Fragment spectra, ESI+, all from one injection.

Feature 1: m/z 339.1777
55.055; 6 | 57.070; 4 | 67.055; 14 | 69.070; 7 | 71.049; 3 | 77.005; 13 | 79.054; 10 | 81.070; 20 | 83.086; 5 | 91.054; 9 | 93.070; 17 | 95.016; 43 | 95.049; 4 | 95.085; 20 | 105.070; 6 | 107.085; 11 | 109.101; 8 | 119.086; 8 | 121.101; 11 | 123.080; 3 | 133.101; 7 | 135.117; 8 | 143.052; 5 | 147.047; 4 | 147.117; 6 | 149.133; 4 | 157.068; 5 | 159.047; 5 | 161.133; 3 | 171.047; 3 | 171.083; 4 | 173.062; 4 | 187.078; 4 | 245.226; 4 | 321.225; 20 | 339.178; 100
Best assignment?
Small ions: 107.085 C8H11+, 95.085 C7H11+, 93.070 C7H9+, 81.070 C6H9+, 67.055 C5H7+. No confident formula. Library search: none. tR 2.3 min.

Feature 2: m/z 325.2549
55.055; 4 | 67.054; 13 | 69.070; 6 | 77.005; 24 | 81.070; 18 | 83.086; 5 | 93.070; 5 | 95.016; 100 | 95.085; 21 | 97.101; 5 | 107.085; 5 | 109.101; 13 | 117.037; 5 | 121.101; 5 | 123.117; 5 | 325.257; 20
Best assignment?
Small ions: 109.101 C8H13+, 95.085 C7H11+, 81.070 C6H9+, 69.070 C5H9+, 67.054 C5H7+. No confident formula. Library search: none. tR 2.3 min.

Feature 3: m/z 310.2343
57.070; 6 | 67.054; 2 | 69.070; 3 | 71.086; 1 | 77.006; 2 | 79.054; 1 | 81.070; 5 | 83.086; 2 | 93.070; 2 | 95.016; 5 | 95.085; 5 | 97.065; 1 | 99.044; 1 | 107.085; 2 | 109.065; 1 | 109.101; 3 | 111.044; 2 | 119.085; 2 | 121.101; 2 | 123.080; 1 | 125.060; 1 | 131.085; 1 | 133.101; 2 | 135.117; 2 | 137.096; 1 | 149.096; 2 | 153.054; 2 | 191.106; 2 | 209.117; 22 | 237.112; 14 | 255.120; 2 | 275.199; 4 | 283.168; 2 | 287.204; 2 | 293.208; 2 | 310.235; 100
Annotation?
Precursor loses NH3 to 293.208. Ion formula C16H33NNaO3+; adduct and structure open. Another ion of the same compound would help confirm this. tR 2.3 min.

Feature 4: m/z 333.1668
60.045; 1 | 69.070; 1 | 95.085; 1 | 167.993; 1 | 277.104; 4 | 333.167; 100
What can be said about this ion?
Precursor loses C4H8 to 277.104. Ion formula probably C17H26NaO5+. Confidence 0.65. tR 2.4 min.
Chance of each structure for C17H26O5 [M+Na]+: dibutyl 3-oxatricyclo[3.2.1.02,4]octane-6,7-dicarboxylate, CCCCOC(=O)C1C2CC(C3OC23)C1C(=O)OCCCC: 13%; dibutyl 2-(oxomethylidene)cyclohexane-1,3-dicarboxylate, CCCCOC(=O)C1CCCC(C(=O)OCCCC)C1=C=O: 4%; other: 83%

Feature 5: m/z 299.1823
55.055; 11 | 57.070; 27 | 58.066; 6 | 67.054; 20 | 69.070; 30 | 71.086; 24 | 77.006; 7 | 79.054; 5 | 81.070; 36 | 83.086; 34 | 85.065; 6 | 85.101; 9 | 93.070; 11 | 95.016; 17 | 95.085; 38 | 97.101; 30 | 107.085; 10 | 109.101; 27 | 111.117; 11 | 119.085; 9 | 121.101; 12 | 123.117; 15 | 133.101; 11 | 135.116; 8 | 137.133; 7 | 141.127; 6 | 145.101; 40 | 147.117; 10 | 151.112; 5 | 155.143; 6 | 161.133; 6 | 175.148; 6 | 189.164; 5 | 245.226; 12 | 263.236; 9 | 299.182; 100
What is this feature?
Small ions: 145.101 C11H13+, 97.101 C7H13+, 95.085 C7H11+, 83.086 C6H11+, 81.070 C6H9+. No confident formula. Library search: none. tR 2.4 min.

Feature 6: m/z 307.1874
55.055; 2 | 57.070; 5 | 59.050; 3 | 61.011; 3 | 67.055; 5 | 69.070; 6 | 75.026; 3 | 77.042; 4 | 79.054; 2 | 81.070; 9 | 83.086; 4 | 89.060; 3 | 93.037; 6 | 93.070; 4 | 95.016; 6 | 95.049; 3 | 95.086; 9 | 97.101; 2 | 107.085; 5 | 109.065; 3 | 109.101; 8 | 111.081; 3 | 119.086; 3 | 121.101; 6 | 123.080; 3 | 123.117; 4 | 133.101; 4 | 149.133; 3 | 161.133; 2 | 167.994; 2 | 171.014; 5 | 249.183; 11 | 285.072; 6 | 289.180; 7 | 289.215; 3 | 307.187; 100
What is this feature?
Ion formula probably C16H28NaO4+. A better scan would help confirm this. Confidence 0.72. tR 2.4 min.

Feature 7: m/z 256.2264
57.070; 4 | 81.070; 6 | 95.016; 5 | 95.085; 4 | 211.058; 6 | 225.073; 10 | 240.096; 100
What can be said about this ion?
C15H30NO2+; most likely C15H26O2 as [M+NH4]+. No structure assigned. Some main peaks are unassigned, so the spectrum may be mixed. tR 2.4 min.

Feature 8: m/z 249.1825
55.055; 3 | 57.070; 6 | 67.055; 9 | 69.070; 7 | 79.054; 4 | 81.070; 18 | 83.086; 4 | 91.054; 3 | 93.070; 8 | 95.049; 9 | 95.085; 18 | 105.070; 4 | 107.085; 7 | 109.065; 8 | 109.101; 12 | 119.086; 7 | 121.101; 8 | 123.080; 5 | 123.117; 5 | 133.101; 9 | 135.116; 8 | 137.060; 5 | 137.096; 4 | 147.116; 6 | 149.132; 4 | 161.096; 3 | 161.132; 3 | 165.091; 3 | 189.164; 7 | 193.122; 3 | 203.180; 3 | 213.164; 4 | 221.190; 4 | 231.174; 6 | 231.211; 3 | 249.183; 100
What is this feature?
C14H26NaO2+; most likely C14H26O2 as [M+Na]+. No structure assigned. Another ion of the same compound would help confirm this. Confidence 0.88. tR 2.5 min.

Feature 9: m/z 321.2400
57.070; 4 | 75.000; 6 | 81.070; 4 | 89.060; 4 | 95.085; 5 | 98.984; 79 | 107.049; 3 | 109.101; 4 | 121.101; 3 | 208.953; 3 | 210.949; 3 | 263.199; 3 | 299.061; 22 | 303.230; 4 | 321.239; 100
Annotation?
Reads as siloxane background ion. A better scan would help confirm this. Confidence 0.93. tR 2.5 min.

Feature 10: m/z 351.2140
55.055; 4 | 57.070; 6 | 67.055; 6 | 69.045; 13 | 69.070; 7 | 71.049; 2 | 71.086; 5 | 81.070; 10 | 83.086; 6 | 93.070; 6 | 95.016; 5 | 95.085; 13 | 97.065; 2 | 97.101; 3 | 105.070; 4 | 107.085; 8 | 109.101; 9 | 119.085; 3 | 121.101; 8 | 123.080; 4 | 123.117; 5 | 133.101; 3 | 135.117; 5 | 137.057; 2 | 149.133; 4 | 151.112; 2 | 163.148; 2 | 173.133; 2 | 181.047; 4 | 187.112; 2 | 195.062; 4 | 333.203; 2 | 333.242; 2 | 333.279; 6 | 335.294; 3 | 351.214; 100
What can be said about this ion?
Precursor loses H2O to 333.203. Ion formula probably C18H32NaO5+. Confidence 0.72. tR 2.5 min.

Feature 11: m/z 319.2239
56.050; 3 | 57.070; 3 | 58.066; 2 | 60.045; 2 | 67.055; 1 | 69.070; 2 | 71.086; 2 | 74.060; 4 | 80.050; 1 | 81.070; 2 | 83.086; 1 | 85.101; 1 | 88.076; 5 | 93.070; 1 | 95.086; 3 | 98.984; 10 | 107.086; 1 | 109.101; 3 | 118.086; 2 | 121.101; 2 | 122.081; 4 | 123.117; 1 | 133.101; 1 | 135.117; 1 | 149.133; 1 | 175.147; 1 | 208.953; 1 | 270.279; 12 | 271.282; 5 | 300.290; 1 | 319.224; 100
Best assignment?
Ion formula C18H32NaO3+; adduct and structure open. Another ion of the same compound would help confirm this. tR 2.5 min.

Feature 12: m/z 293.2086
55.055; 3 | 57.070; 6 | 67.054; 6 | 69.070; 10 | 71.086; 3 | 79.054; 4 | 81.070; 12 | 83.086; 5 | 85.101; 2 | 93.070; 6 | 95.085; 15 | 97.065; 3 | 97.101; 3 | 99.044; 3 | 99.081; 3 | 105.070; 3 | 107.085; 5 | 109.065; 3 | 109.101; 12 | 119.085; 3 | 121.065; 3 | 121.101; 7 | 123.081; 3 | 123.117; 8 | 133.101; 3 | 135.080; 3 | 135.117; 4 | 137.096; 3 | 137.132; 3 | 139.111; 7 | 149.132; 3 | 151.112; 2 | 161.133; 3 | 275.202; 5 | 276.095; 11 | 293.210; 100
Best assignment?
Small ions: 123.117 C9H15+, 109.101 C8H13+, 95.085 C7H11+, 81.070 C6H9+, 69.070 C5H9+. Candidate ion formulas, none certain: C16H30NaO3+, score 0.13. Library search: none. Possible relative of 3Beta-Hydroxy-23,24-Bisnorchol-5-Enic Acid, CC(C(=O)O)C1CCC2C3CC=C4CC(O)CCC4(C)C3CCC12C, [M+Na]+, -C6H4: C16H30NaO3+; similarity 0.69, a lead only. tR 2.5 min.

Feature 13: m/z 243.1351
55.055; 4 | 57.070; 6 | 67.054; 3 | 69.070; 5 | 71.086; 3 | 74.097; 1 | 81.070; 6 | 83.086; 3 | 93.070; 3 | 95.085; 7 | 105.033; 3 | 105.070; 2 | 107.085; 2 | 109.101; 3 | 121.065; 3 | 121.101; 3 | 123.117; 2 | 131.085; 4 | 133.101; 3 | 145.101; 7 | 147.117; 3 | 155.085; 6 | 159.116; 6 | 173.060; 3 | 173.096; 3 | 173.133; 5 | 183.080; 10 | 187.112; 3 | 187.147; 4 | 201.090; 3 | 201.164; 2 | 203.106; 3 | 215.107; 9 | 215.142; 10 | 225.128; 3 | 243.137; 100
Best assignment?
Small ions: 159.116 C12H15+, 145.101 C11H13+, 95.085 C7H11+, 81.070 C6H9+, 57.070 C4H9+. No confident formula. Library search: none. tR 2.5 min.

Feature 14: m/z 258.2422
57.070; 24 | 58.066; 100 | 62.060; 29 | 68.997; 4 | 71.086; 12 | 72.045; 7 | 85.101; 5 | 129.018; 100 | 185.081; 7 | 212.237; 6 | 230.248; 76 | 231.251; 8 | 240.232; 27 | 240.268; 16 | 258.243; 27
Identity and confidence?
Precursor loses H2O to 240.232, CO to 230.248. C15H32NO2+; most likely C15H31NO2 as [M+H]+. No structure assigned. A better scan would help confirm this. Confidence 0.73. tR 2.6 min.

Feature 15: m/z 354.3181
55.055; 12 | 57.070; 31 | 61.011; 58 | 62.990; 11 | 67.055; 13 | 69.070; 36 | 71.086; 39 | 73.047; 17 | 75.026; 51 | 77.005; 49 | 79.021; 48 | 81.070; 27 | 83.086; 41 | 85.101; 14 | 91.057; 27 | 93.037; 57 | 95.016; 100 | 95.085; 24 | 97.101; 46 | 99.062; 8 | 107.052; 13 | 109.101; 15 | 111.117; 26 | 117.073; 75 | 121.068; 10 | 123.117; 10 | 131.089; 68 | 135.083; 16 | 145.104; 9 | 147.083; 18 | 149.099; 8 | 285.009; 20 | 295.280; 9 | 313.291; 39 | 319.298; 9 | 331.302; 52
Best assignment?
Small ions: 97.101 C7H13+, 83.086 C6H11+, 71.086 C5H11+, 69.070 C5H9+, 57.070 C4H9+. No confident formula. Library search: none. tR 2.6 min.

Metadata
MS platform: Q Exactive
Study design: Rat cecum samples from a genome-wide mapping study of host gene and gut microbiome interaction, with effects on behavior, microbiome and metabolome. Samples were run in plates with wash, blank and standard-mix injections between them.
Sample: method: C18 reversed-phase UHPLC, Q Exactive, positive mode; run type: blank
Title: SEED - Rat Cecum
Accession: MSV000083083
